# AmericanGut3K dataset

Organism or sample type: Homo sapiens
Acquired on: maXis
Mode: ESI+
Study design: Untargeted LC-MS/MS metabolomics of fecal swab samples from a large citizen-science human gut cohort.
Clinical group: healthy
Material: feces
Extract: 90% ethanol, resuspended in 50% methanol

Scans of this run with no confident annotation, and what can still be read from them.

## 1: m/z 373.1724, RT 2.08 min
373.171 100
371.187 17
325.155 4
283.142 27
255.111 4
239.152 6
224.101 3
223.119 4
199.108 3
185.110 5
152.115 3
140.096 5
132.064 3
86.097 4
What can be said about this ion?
No formula scored well. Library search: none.

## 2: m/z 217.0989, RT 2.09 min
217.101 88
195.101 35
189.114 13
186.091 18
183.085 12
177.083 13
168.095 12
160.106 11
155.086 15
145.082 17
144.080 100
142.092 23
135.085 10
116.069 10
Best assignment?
No formula scored well. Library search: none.

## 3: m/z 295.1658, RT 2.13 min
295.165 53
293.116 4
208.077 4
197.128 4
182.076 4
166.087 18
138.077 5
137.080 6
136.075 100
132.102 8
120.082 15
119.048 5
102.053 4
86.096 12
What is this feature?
[M+H]+ of C15H22N2O4; a weak lead is H-Tyr-Ile-OH, CCC(C)C(NC(=O)C(N)Cc1ccc(O)cc1)C(=O)O or something close to it. Class: Carboxylic acids and derivatives. This scan alone may not settle the call. Confidence 0.54.
Annotated peaks: 295.165 precursor; 197.128 C10H17N2O2+ loss of C5H6O2; 136.075 C8H10NO+ loss of C7H13NO3; 132.102 C6H14NO2+ loss of C9H9NO2; 119.048 C8H7O+ loss of C7H16N2O3; 86.096 C5H12N+

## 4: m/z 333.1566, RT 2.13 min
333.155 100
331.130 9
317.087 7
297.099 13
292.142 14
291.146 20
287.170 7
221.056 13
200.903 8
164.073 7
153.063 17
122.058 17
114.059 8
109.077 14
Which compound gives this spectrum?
Losses from the precursor: C2H2O to 291.146. No formula scored well. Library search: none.

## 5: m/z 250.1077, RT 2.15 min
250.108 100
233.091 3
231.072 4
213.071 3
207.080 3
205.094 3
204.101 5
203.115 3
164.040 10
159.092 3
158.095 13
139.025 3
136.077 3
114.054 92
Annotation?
Best ion formula, uncertain: C13H16NO4+. Confidence 0.57.
Annotated peaks: 250.108 precursor; 204.101 C12H14NO2+ loss of CH2O2; 114.054 C5H8NO2+ loss of C8H8O2

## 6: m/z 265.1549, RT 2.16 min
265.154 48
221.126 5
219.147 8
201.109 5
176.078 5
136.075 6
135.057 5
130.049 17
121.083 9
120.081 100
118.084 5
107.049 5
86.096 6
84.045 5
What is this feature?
Ion C14H21N2O3+, likely [M+H]+ of C14H20N2O3; structure open. Class: Carboxylic acids and derivatives. Confidence 0.90.
Annotated peaks: 265.154 precursor; 136.075 C8H10NO+ loss of C6H11NO2; 130.049 C5H8NO3+ loss of C9H13N; 120.081 C8H10N+ loss of C6H11NO3; 107.049 C7H7O+ loss of C7H14N2O2; 86.096 C5H12N+ loss of C9H9NO3; 84.045 C4H6NO+ loss of C10H15NO2

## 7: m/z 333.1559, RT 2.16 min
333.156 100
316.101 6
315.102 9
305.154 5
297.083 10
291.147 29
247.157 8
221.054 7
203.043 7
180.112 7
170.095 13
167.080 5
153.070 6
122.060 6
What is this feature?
Small ions: 122.060 C7H8NO+. No formula scored well. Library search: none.

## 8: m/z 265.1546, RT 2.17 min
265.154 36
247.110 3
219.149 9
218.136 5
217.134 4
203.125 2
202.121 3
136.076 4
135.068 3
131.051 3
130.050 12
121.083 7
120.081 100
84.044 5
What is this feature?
[M+H]+ of C14H20N2O3; a weak lead is Phenylalanylvaline, CC(C)C(NC(=O)C(N)Cc1ccccc1)C(=O)O or something close to it. This scan alone may not settle the call. Confidence 0.54.
Annotated peaks: 265.154 precursor; 219.149 C13H19N2O+ loss of CH2O2; 136.076 C8H10NO+ loss of C6H11NO2; 130.050 C5H8NO3+ loss of C9H13N; 120.081 C8H10N+ loss of C6H11NO3; 84.044 C4H6NO+ loss of C10H15NO2
Possible structures for C14H20N2O3 [M+H]+ (probability): Phenylalanylvaline, CC(C)C(NC(=O)C(N)Cc1ccccc1)C(=O)O: 0.31; none of these: 0.69

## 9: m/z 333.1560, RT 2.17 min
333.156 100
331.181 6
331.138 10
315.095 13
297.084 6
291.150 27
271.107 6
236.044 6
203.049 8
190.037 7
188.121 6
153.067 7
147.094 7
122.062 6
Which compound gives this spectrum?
No formula scored well. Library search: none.

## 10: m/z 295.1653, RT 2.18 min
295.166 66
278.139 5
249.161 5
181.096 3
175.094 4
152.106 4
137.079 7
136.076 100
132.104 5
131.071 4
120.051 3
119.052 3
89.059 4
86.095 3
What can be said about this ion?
Likely H-Tyr-Leu-OH, CC(C)CC(NC(=O)C(N)Cc1ccc(O)cc1)C(=O)O or a close isomer (C15H22N2O4, [M+H]+). Class: Carboxylic acids and derivatives. Confidence 0.88.
Annotated peaks: 295.166 precursor; 136.076 C8H10NO+ loss of C7H13NO3
Possible structures for C15H22N2O4 [M+H]+ (probability): H-Tyr-Leu-OH, CC(C)CC(NC(=O)C(N)Cc1ccc(O)cc1)C(=O)O: 0.38; H-Tyr-Ile-OH, CCC(C)C(NC(=O)C(N)Cc1ccc(O)cc1)C(=O)O: 0.09; none of these: 0.53

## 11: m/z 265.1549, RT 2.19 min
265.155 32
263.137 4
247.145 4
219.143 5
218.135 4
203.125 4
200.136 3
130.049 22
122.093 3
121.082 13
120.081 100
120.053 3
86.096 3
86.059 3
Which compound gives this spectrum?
[M+H]+ of C14H20N2O3; a weak lead is Phenylalanylvaline, CC(C)C(NC(=O)C(N)Cc1ccccc1)C(=O)O or something close to it. Class: Carboxylic acids and derivatives. Confidence 0.58.
Annotated peaks: 265.155 precursor; 130.049 C5H8NO3+ loss of C9H13N; 120.081 C8H10N+ loss of C6H11NO3
Possible structures for C14H20N2O3 [M+H]+ (probability): Phenylalanylvaline, CC(C)C(NC(=O)C(N)Cc1ccccc1)C(=O)O: 0.34; none of these: 0.66

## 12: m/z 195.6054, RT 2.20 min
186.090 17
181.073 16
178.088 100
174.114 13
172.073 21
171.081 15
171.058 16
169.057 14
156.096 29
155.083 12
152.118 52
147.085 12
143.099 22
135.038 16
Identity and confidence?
No formula scored well. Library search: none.

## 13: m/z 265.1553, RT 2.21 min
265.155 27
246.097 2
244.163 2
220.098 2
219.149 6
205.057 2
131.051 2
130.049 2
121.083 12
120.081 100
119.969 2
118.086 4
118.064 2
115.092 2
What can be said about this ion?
[M+H]+ of C14H20N2O3; a weak lead is Phenylalanylvaline, CC(C)C(NC(=O)C(N)Cc1ccccc1)C(=O)O or something close to it. This scan alone may not settle the call. Confidence 0.54.
Annotated peaks: 265.155 precursor; 219.149 C13H19N2O+ loss of CH2O2; 120.081 C8H10N+ loss of C6H11NO3
Possible structures for C14H20N2O3 [M+H]+ (probability): Phenylalanylvaline, CC(C)C(NC(=O)C(N)Cc1ccccc1)C(=O)O: 0.31; none of these: 0.69

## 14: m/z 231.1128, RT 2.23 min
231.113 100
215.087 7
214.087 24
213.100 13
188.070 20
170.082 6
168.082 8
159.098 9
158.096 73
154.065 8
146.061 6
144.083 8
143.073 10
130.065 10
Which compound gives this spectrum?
Ion formula C13H15N2O2+; adduct and structure open. This scan alone may not settle the call. Confidence 0.98.
Annotated peaks: 231.113 precursor; 188.070 C11H10NO2+ loss of C2H5N; 158.096 C11H12N+ loss of C2H3NO2; 154.065 C11H8N+ loss of C2H7NO2; 143.073 C10H9N+•; 130.065 C9H8N+ loss of C4H7NO2
Possible structures for C13H14N2O2 [M+H]+ (probability): Tetrahydroharman-3-carboxylic acid, CC1NC(C(=O)O)Cc2c1[nH]c1ccccc21: 0.13; none of these: 0.87

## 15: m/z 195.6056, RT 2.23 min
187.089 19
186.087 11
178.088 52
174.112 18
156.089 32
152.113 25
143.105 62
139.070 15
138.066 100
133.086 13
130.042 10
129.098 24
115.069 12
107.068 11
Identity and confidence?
No formula scored well. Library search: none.
